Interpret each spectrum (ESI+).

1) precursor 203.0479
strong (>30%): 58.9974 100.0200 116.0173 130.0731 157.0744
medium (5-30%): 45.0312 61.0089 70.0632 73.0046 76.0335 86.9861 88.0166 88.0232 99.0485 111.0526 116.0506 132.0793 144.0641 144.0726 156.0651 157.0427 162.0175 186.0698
Ion formula C7H11N2O3S+; adduct and structure open. Likely class: Carboxylic acids and derivatives. This scan alone may not settle the call. Estimated probability 0.96. RT = 3.6 min.
Chance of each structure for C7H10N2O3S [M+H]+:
- CC1=NC(C(=O)NCC(=O)O)CS1 (in silico) (0.17)
- something else (0.83)
Assigned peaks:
- 157.0427 C6H9N2OS+ (loss of CH2O2)
- 156.0651 C7H10NO3+ (loss of HNS)
- 144.0641 C6H10NO3+ (loss of CHNS)
- 116.0173 C4H6NOS+ (loss of C3H5NO2)
- 100.0200 C4H6NS+

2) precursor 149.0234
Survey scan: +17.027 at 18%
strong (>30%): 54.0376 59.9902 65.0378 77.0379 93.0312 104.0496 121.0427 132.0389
Ion formula probably C8H5O3+. Some main peaks are unassigned, so the spectrum may be mixed. RT = 3.6 min

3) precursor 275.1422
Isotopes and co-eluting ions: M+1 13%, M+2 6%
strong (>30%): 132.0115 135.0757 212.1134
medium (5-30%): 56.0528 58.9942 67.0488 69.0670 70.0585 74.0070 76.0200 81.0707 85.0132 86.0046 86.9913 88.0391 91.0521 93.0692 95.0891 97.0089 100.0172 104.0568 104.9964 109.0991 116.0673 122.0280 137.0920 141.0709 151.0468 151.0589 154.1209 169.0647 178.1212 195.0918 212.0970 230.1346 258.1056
C12H23N2O3S+; most likely C12H22N2O3S as [M+H]+. No structure assigned. Likely class: Carboxylic acids and derivatives. This scan alone may not settle the call. Estimated probability 0.76. RT = 3.6 min.
Chance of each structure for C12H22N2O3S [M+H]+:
- NC(=O)CCCCCCCC1NC(C(=O)O)CS1 (in silico) (0.11)
- something else (0.89)
Assigned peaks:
- 178.1212 C11H16NO+ (loss of CH7NO2S)
- 169.0647 C4H13N2O3S+
- 154.1209 C9H16NO+
- 141.0709 C11H9+
- 137.0920 C4H13N2O3+
- 135.0757 C4H11N2O3+
- 132.0115 C4H6NO2S+
- 122.0280 C3H8NO2S+
- 93.0692 C7H9+
- 88.0391 C3H6NO2+
- 86.0046 C3H4NS+
- 81.0707 C6H9+
- 76.0200 C2H6NS+
- 74.0070 C2H4NS+
- 58.9942 C2H3S+

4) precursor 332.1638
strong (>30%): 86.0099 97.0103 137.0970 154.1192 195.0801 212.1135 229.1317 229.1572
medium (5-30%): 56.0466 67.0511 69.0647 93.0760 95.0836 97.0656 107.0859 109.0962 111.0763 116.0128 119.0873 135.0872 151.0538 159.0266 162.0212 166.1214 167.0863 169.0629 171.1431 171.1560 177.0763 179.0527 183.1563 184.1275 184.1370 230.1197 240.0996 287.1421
Neutral losses: CH3NO to 287.1421. Fragments with one fitting formula: 137.0970 C9H13O+, 107.0859 C8H11+, 97.0656 C6H9O+. RT = 3.6 min

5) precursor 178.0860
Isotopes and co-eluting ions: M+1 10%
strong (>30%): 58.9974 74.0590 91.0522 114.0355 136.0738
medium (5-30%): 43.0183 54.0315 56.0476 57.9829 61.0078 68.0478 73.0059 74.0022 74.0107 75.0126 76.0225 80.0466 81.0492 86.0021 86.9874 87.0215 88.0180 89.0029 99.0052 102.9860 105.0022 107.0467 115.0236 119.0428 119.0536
Ion formula C10H12NO2+; adduct and structure open. This scan alone may not settle the call. Some main peaks are unassigned, so the spectrum may be mixed. RT = 3.6 min

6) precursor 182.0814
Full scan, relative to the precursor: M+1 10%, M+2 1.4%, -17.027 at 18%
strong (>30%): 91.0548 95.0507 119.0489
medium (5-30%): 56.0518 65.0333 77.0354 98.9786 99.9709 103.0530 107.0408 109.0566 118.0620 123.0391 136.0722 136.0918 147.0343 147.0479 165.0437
Ion formula C9H12NO3+; adduct and structure open. Likely class: Carboxylic acids and derivatives. This scan alone may not settle the call. Estimated probability 0.98. RT = 3.7 min.
Assigned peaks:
- 119.0489 C8H7O+ (loss of CH5NO2)
- 103.0530 C8H7+ (loss of CH5NO3)
- 91.0548 C7H7+ (loss of C2H5NO3)

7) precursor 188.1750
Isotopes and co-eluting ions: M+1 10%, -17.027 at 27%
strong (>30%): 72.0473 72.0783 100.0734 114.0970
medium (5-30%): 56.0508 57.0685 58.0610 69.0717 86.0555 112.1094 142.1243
Ion formula C9H22N3O+; adduct and structure open. This scan alone may not settle the call. Some main peaks are unassigned, so the spectrum may be mixed. RT = 3.7 min

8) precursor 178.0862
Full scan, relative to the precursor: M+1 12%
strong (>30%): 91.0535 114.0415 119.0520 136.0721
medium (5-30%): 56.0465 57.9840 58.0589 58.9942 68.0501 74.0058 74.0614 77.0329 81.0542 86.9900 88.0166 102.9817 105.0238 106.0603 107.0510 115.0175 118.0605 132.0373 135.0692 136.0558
Ion formula probably C10H12NO2+. Some main peaks are unassigned, so the spectrum may be mixed. RT = 3.7 min

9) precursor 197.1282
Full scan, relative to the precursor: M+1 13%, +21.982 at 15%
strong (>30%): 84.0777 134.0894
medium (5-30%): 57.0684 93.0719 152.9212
Ion formula C10H17N2O2+; adduct and structure open. This scan alone may not settle the call. Some main peaks are unassigned, so the spectrum may be mixed. RT = 3.7 min

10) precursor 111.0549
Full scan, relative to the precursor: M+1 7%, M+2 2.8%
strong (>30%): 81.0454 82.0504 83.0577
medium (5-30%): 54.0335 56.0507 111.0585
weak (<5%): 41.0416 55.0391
Ion formula C5H7N2O+; adduct and structure open. This scan alone may not settle the call. RT = 3.7 min

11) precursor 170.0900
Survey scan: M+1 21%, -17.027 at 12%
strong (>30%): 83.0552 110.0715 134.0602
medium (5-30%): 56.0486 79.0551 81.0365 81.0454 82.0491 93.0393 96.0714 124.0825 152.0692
Fragments with one fitting formula: 56.0486 C3H6N+. RT = 3.7 min

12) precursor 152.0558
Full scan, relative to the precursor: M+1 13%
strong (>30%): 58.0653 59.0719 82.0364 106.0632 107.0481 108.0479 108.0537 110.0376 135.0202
Ion formula C5H6N5O+; adduct and structure open. This scan alone may not settle the call. Some main peaks are unassigned, so the spectrum may be mixed. RT = 3.7 min

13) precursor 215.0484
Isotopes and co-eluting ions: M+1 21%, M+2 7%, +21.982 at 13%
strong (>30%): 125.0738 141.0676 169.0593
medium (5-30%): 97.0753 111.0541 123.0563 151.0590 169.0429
Ion formula probably C8H11N2O3S+. Some main peaks are unassigned, so the spectrum may be mixed. RT = 3.7 min

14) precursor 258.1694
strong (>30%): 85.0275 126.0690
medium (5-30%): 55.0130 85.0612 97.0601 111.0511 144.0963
Ion formula probably C13H24NO4+. The spectrum may be mixed. RT = 3.7 min

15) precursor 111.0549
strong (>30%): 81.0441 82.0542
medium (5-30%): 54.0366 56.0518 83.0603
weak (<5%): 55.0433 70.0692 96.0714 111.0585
Ion formula C5H7N2O+; adduct and structure open. This scan alone may not settle the call. Some main peaks are unassigned, so the spectrum may be mixed. RT = 3.7 min

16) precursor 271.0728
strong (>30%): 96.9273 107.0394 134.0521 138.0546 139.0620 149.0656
C11H15N2O4S+; most likely C11H14N2O4S as [M+H]+. No structure assigned. This scan alone may not settle the call. Estimated probability 0.79. RT = 3.7 min.
Chance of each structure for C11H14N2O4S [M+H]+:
- Cc1ncc(CO)c(C2NC(C(=O)O)CS2)c1O (0.44)
- Cc1ncc(CO)c(C=NC(CS)C(=O)O)c1O (in silico) (0.05)
- something else (0.51)
Assigned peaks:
- 138.0546 C7H8NO2+

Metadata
Organism: Homo sapiens
Acquired on: ABI Sciex 6600 TripleTOF
Sample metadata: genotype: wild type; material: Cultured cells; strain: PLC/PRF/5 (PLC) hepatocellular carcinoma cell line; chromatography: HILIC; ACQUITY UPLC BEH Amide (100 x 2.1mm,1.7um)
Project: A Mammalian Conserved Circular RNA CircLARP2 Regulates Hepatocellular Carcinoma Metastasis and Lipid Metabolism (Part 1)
